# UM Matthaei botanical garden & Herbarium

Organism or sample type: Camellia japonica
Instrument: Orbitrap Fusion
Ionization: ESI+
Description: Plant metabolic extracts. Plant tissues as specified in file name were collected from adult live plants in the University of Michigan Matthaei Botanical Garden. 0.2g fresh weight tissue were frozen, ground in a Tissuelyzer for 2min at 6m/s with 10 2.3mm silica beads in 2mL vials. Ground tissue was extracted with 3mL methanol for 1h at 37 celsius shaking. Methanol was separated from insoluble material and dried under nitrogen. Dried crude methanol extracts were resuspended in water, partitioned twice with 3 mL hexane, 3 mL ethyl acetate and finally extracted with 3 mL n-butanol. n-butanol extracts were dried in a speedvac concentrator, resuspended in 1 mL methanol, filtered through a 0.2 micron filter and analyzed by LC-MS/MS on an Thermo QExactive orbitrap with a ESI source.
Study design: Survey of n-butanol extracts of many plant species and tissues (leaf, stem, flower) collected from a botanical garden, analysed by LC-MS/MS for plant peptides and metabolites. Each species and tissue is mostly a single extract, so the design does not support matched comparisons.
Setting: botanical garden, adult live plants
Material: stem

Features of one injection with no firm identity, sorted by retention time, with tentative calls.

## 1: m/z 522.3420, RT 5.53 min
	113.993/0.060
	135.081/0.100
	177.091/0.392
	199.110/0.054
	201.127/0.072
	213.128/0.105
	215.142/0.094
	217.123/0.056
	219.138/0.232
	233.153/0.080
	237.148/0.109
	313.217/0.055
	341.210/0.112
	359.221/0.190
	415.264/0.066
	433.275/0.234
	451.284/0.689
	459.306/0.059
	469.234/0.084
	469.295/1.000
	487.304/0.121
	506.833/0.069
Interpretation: Tentative composition C29H48NO7+. Estimated probability 0.86.
Fragment ions: 135.081: C9H11O+ | 177.091: C11H13O2+ | 201.127: C14H17O+ | 213.128: C15H17O+ | 215.142: C15H19O+ | 217.123: C14H17O2+ | 219.138: C14H19O2+ | 233.153: C15H21O2+ | 237.148: C14H21O3+ | 313.217: C21H29O2+ | 359.221: C22H31O4+ | 433.275: C29H37O3+ | 451.284: C29H39O4+ | 469.295: C29H41O5+ | 487.304: C29H43O6+

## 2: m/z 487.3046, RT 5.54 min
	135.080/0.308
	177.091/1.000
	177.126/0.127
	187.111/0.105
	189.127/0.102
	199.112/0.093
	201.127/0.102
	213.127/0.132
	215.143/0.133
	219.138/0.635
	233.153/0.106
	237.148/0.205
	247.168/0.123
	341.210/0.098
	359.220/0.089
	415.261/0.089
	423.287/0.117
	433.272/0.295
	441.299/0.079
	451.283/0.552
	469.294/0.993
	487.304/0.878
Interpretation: Tentative composition C29H43O6+. Estimated probability 0.78.
Fragment ions: 135.080: C9H11O+ | 177.091: C11H13O2+ | 187.111: C13H15O+ | 189.127: C13H17O+ | 199.112: C14H15O+ | 201.127: C14H17O+ | 213.127: C15H17O+ | 215.143: C15H19O+ | 219.138: C14H19O2+ | 233.153: C15H21O2+ | 237.148: C14H21O3+ | 341.210: C22H29O3+ | 359.220: C22H31O4+ | 433.272: C29H37O3+ | 441.299: C28H41O4+ | 451.283: C29H39O4+ | 469.294: C29H41O5+ | 487.304: precursor

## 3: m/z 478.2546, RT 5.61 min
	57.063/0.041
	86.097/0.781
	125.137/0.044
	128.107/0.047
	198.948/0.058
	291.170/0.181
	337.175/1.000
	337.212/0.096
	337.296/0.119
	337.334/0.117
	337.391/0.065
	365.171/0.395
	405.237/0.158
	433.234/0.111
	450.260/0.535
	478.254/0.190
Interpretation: Precursor loses CO to 450.260, CH3NO to 433.234. By mass alone: 86.097 C5H12N+. Formula candidates: C24H36N3O7+, score 0.29.

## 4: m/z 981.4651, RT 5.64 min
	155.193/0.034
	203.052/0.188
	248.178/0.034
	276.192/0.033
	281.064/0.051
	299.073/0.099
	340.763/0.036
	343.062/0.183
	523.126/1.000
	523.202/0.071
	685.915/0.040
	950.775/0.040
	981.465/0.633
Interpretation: Likely formula C47H74O20 ([M+Na]+, ion C47H74NaO20+).

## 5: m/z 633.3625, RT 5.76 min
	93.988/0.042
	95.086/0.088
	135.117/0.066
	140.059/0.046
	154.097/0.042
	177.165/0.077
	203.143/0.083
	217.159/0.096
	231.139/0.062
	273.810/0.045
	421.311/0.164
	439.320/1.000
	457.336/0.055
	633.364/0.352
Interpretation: Likely formula C35H52O10 ([M+H]+, ion C35H53O10+). Class: Organooxygen compounds. Estimated probability 0.80.
Fragment ions: 95.086: C7H11+ | 135.117: C10H15+ | 177.165: C13H21+ | 203.143: C14H19O+ | 217.159: C15H21O+ | 231.139: C15H19O2+ | 421.311: C29H41O2+ | 439.320: C29H43O3+ | 633.364: precursor

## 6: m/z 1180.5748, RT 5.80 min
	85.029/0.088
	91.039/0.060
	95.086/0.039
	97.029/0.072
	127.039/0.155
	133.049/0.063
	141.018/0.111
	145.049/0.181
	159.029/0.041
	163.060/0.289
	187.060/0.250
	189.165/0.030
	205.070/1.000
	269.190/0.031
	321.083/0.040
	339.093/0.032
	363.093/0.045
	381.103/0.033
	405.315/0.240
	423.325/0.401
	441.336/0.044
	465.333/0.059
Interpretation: Likely formula C55H86O26 ([M+NH4]+, ion C55H90NO26+). Estimated probability 0.88.
Fragment ions: 85.029: C4H5O2+ | 91.039: C3H7O3+ | 97.029: C5H5O2+ | 127.039: C6H7O3+ | 133.049: C5H9O4+ | 141.018: C6H5O4+ | 145.049: C6H9O4+ | 159.029: C6H7O5+ | 163.060: C6H11O5+ | 187.060: C8H11O5+ | 205.070: C8H13O6+ | 321.083: C12H17O10+ | 363.093: C14H19O11+ | 405.315: C29H41O+ | 423.325: C29H43O2+ | 441.336: C29H45O3+

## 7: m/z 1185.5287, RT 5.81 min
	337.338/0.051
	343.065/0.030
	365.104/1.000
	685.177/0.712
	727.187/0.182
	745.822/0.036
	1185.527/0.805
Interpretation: Likely formula C55H86O26 ([M+Na]+, ion C55H86NaO26+). This ion alone may not settle the call. Estimated probability 0.88.
Fragment ions: 365.104: C12H22NaO11+ | 685.177: C24H38NaO21+ | 1185.527: precursor

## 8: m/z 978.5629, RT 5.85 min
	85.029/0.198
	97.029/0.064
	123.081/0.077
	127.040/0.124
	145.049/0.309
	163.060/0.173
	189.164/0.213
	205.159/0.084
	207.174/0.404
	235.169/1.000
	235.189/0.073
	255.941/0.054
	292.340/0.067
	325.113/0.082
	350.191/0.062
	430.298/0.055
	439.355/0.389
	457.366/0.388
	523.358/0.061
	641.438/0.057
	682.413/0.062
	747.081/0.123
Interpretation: Likely formula C48H80O19 ([M+NH4]+, ion C48H84NO19+). This scan alone may not settle the call. Estimated probability 0.85.
Fragment ions: 85.029: C4H5O2+ | 97.029: C5H5O2+ | 123.081: C8H11O+ | 127.040: C6H7O3+ | 145.049: C6H9O4+ | 163.060: C6H11O5+ | 189.164: C14H21+ | 205.159: C14H21O+ | 207.174: C14H23O+ | 235.169: C15H23O2+ | 325.113: C12H21O10+ | 350.191: C26H24N+ | 430.298: C26H40NO4+ | 457.366: C30H49O3+

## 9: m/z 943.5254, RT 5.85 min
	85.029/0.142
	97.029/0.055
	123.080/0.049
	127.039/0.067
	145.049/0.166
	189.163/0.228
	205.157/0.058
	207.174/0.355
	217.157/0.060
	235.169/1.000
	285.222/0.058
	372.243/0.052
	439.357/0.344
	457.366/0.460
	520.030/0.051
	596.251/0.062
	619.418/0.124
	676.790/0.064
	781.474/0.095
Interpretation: Likely formula C48H78O18 ([M+H]+, ion C48H79O18+). Class: Prenol lipids. Estimated probability 0.74.
Fragment ions: 85.029: C4H5O2+ | 97.029: C5H5O2+ | 123.080: C8H11O+ | 127.039: C6H7O3+ | 145.049: C6H9O4+ | 189.163: C14H21+ | 207.174: C14H23O+ | 235.169: C15H23O2+ | 285.222: C20H29O+ | 439.357: C30H47O2+ | 457.366: C30H49O3+ | 781.474: C42H69O13+

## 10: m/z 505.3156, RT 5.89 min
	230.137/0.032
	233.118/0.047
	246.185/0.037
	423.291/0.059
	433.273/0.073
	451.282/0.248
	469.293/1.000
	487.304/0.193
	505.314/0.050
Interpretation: Tentative composition C29H45O7+. Estimated probability 0.73.
Fragment ions: 233.118: C14H17O3+ | 423.291: C28H39O3+ | 433.273: C29H37O3+ | 469.293: C29H41O5+ | 487.304: C29H43O6+ | 505.314: precursor

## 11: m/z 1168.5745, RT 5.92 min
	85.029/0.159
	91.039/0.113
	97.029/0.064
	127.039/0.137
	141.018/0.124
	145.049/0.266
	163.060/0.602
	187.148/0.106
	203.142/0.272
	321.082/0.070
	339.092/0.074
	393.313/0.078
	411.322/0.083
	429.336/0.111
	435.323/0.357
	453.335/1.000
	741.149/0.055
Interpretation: [M+NH4]+ of C54H86O26; a weak lead is CC1(CO)CCC2(C(=O)OC3OC(COC4OC(CO)C(O)C(O)C4O)C(O)C(OC4OC(CO)C(O)C(O)C4O)C3O)CCC3(C)C(=CCC4C5(C)CCC(OC6OC(CO)C(O)C(O)C6O)C(C)(C(=O)O)C5CCC43C)C2C1 or something close to it. Estimated probability 0.51.
Fragment ions: 85.029: C4H5O2+ | 91.039: C3H7O3+ | 97.029: C5H5O2+ | 127.039: C6H7O3+ | 141.018: C6H5O4+ | 145.049: C6H9O4+ | 163.060: C6H11O5+ | 187.148: C14H19+ | 203.142: C14H19O+ | 321.082: C12H17O10+ | 339.092: C12H19O11+ | 429.336: C28H45O3+ | 453.335: C30H45O3+
Possible structures for C54H86O26 [M+NH4]+ (probability): CC1(CO)CCC2(C(=O)OC3OC(COC4OC(CO)C(O)C(O)C4O)C(O)C(OC4OC(CO)C(O)C(O)C4O)C3O)CCC3(C)C(=CCC4C5(C)CCC(OC6OC(CO)C(O)C(O)C6O)C(C)(C(=O)O)C5CCC43C)C2C1, p=14% | CC1(C)CCC2(C(=O)OC3OC(COC4OC(CO)C(O)C(O)C4OC4OC(CO)C(O)C(O)C4O)C(O)C(OC4OC(CO)C(O)C(O)C4O)C3O)C(O)CC3(C)C(=CCC4C5(C)CCC(O)C(C)(C(=O)O)C5CCC43C)C2C1, p=10% | none of these, p=76%

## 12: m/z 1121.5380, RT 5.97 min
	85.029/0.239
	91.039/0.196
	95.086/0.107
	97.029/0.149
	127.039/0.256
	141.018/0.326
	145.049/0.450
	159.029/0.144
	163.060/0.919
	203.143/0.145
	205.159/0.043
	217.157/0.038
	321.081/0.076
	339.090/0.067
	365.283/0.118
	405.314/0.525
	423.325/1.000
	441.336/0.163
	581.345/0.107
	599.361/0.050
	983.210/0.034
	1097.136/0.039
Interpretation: Likely formula C53H84O25 ([M+H]+, ion C53H85O25+). Estimated probability 0.82.
Fragment ions: 85.029: C4H5O2+ | 91.039: C3H7O3+ | 95.086: C7H11+ | 97.029: C5H5O2+ | 127.039: C6H7O3+ | 141.018: C6H5O4+ | 145.049: C6H9O4+ | 159.029: C6H7O5+ | 163.060: C6H11O5+ | 203.143: C14H19O+ | 205.159: C14H21O+ | 321.081: C12H17O10+ | 365.283: C26H37O+ | 405.314: C29H41O+ | 423.325: C29H43O2+ | 441.336: C29H45O3+

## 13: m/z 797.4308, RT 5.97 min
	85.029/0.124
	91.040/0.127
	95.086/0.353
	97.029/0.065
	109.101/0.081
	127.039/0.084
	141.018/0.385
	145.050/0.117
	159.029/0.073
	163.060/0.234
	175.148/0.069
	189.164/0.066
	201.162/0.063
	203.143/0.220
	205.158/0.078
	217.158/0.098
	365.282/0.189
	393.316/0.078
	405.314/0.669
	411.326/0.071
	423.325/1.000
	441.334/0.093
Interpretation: Tentative composition C41H65O15+. Estimated probability 0.84.
Fragment ions: 85.029: C4H5O2+ | 91.040: C3H7O3+ | 95.086: C7H11+ | 97.029: C5H5O2+ | 109.101: C8H13+ | 127.039: C6H7O3+ | 141.018: C6H5O4+ | 145.050: C6H9O4+ | 159.029: C6H7O5+ | 163.060: C6H11O5+ | 175.148: C13H19+ | 189.164: C14H21+ | 203.143: C14H19O+ | 205.158: C14H21O+ | 217.158: C15H21O+ | 393.316: C28H41O+ | 405.314: C29H41O+ | 411.326: C28H43O2+ | 423.325: C29H43O2+

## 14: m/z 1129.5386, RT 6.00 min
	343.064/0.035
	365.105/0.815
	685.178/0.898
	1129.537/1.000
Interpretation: Tentative composition C53H86NaO24+. Class: Prenol lipids. Estimated probability 0.81.
Fragment ions: 365.105: C12H22NaO11+ | 685.178: C24H38NaO21+ | 1129.537: precursor

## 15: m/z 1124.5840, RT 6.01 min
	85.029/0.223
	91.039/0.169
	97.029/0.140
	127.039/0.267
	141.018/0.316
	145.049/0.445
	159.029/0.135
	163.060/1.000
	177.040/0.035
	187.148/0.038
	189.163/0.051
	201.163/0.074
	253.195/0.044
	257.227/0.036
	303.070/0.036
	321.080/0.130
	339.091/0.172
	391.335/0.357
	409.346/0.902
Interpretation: [M+NH4]+ of C53H86O24; a weak lead is Camellioside E, CC1(C)CCC2(O)C(O)CC3(C)C(=CCC4C5(C)CCC(OC6OC(C(=O)O)C(O)C(OC7OC(CO)C(O)C(O)C7OC7OC(CO)C(O)C(O)C7O)C6OC6OC(CO)C(O)C(O)C6O)C(C)(C)C5CCC43C)C2C1 or something close to it. Class: Prenol lipids. Estimated probability 0.51.
Fragment ions: 85.029: C4H5O2+ | 91.039: C3H7O3+ | 97.029: C5H5O2+ | 127.039: C6H7O3+ | 141.018: C6H5O4+ | 145.049: C6H9O4+ | 159.029: C6H7O5+ | 163.060: C6H11O5+ | 189.163: C14H21+ | 201.163: C15H21+ | 253.195: C19H25+ | 321.080: C12H17O10+ | 339.091: C12H19O11+ | 391.335: C29H43+ | 409.346: C29H45O+
Possible structures for C53H86O24 [M+NH4]+ (probability): Camellioside E, CC1(C)CCC2(O)C(O)CC3(C)C(=CCC4C5(C)CCC(OC6OC(C(=O)O)C(O)C(OC7OC(CO)C(O)C(O)C7OC7OC(CO)C(O)C(O)C7O)C6OC6OC(CO)C(O)C(O)C6O)C(C)(C)C5CCC43C)C2C1, p=8% | CC1(C)CC2C3=CCC4C5(C)CCC(OC6OC(C(=O)O)C(O)C(O)C6OC6OC(CO)C(O)C(O)C6OC6OC(CO)C(O)C(O)C6O)C(C)(CO)C5CCC4(C)C3(C)CCC2(C)C(OC2OCC(O)C(O)C2O)C1O, p=5% | Soyasaponin A2, CC1(C)CC2C3=CCC4C5(C)CCC(OC6OC(C(=O)O)C(O)C(O)C6OC6OC(CO)C(O)C(O)C6O)C(C)(CO)C5CCC4(C)C3(C)CCC2(C)C(OC2OCC(O)C(OC3OC(CO)C(O)C(O)C3O)C2O)C1O, p=3% | none of these, p=84%

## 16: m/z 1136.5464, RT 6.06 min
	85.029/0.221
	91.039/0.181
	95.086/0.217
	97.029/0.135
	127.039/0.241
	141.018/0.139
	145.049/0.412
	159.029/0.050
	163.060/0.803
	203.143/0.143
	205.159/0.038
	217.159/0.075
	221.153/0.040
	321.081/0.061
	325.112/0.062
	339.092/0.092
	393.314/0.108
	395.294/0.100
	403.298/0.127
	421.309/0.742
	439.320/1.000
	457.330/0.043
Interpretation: Tentative composition C51H87NNaO25+. This ion alone may not settle the call. Estimated probability 0.85.
Fragment ions: 85.029: C4H5O2+ | 91.039: C3H7O3+ | 95.086: C7H11+ | 97.029: C5H5O2+ | 127.039: C6H7O3+ | 141.018: C6H5O4+ | 145.049: C6H9O4+ | 159.029: C6H7O5+ | 163.060: C6H11O5+ | 203.143: C14H19O+ | 217.159: C15H21O+ | 221.153: C14H21O2+

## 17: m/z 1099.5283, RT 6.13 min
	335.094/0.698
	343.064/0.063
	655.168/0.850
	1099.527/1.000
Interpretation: Tentative composition C52H84NaO23+. Estimated probability 0.53.
Fragment ions: 335.094: C11H20NaO10+ | 343.064: C12H16NaO10+ | 655.168: C23H36NaO20+ | 1099.527: precursor

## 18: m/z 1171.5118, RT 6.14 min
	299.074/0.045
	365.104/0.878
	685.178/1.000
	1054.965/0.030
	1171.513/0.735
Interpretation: Tentative composition C54H84NaO26+. Estimated probability 0.52.
Fragment ions: 299.074: C11H16NaO8+ | 365.104: C12H22NaO11+ | 685.178: C24H38NaO21+ | 1171.513: precursor

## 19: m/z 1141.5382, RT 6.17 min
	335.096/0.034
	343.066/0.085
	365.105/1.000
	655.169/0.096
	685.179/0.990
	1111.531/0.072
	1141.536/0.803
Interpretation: [M+Na]+ of C54H86O24; a weak lead is CC1(C)CCC2(CO)C(=O)CC3(C)C(=CCC4C5(C)CCC(OC6OC(C(=O)O)C(O)C(OC7OC(CO)C(O)C(O)C7OC7OC(CO)C(O)C(O)C7O)C6OC6OC(CO)C(O)C(O)C6O)C(C)(C)C5CCC43C)C2C1 or something close to it. Class: Organooxygen compounds. Estimated probability 0.52.
Fragment ions: 365.105: C12H22NaO11+ | 655.169: C23H36NaO20+ | 685.179: C24H38NaO21+ | 1111.531: C53H84NaO23+ | 1141.536: precursor
Possible structures for C54H86O24 [M+Na]+ (probability): CC1(C)CCC2(CO)C(=O)CC3(C)C(=CCC4C5(C)CCC(OC6OC(C(=O)O)C(O)C(OC7OC(CO)C(O)C(O)C7OC7OC(CO)C(O)C(O)C7O)C6OC6OC(CO)C(O)C(O)C6O)C(C)(C)C5CCC43C)C2C1, p=14% | none of these, p=86%

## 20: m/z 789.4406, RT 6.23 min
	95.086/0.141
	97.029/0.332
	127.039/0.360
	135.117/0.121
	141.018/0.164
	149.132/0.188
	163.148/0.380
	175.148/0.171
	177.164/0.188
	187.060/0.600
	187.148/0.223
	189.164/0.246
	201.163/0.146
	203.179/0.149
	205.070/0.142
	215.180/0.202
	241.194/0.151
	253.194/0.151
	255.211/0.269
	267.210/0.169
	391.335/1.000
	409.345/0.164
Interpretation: Tentative composition C43H65O13+. This ion alone may not settle the call. Estimated probability 0.56.
Fragment ions: 95.086: C7H11+ | 97.029: C5H5O2+ | 127.039: C6H7O3+ | 135.117: C10H15+ | 141.018: C6H5O4+ | 149.132: C11H17+ | 163.148: C12H19+ | 175.148: C13H19+ | 177.164: C13H21+ | 187.060: C8H11O5+ | 187.148: C14H19+ | 189.164: C14H21+ | 201.163: C15H21+ | 203.179: C15H23+ | 205.070: C8H13O6+ | 215.180: C16H23+ | 241.194: C18H25+ | 253.194: C19H25+ | 255.211: C19H27+ | 267.210: C20H27+ | 391.335: C29H43+ | 409.345: C29H45O+

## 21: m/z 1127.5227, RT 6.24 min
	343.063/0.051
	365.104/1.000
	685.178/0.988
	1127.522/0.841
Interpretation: [M+Na]+ of C53H84O24; a weak lead is Camellidin II, CC1(C)CCC2C(=O)CC3(C)C(=CCC4C5(C)CCC(OC6OC(C(=O)O)C(O)C(OC7OC(CO)C(O)C(O)C7OC7OC(CO)C(O)C(O)C7O)C6OC6OC(CO)C(O)C(O)C6O)C(C)(C)C5CCC43C)C2(O)C1 or something close to it. Class: Organooxygen compounds. Estimated probability 0.51.
Fragment ions: 343.063: C12H16NaO10+ | 365.104: C12H22NaO11+ | 685.178: C24H38NaO21+ | 1127.522: precursor
Possible structures for C53H84O24 [M+Na]+ (probability): Camellidin II, CC1(C)CCC2C(=O)CC3(C)C(=CCC4C5(C)CCC(OC6OC(C(=O)O)C(O)C(OC7OC(CO)C(O)C(O)C7OC7OC(CO)C(O)C(O)C7O)C6OC6OC(CO)C(O)C(O)C6O)C(C)(C)C5CCC43C)C2(O)C1, p=39% | Camellioside a, CC1(C)CCC2(O)C(=O)CC3(C)C(=CCC4C5(C)CCC(OC6OC(C(=O)O)C(O)C(OC7OC(CO)C(O)C(O)C7OC7OC(CO)C(O)C(O)C7O)C6OC6OC(CO)C(O)C(O)C6O)C(C)(C)C5CCC43C)C2C1, p=16% | CC1(C)CCC2C(=O)CC3(C)C(=CCC4C5(C)CCC(OC6OC(C(=O)O)C(OC7OC(CO)C(O)C(O)C7OC7OC(CO)C(O)C(O)C7O)C(O)C6OC6OC(CO)C(O)C(O)C6O)C(C)(C)C5CCC43C)C2(O)C1, p=7% | CC1(C)CCC2C(=O)CC3(C)C(=CCC4C5(C)CCC(OC6OC(C(=O)O)C(O)C(O)C6OC6OC(CO)C(OC7OC(CO)C(O)C(O)C7OC7OC(CO)C(O)C(O)C7O)C(O)C6O)C(C)(C)C5CCC43C)C2(O)C1, p=6% | none of these, p=32%

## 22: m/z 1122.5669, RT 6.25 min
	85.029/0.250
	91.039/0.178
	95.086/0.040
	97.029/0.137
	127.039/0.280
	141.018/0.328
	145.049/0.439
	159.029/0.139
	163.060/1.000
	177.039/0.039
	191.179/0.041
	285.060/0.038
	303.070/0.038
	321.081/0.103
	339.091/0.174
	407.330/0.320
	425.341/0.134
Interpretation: Likely formula C53H82O24 ([M+NH4]+, ion C53H86NO24+). The selected precursor is its M+2 isotope peak. Estimated probability 0.81.
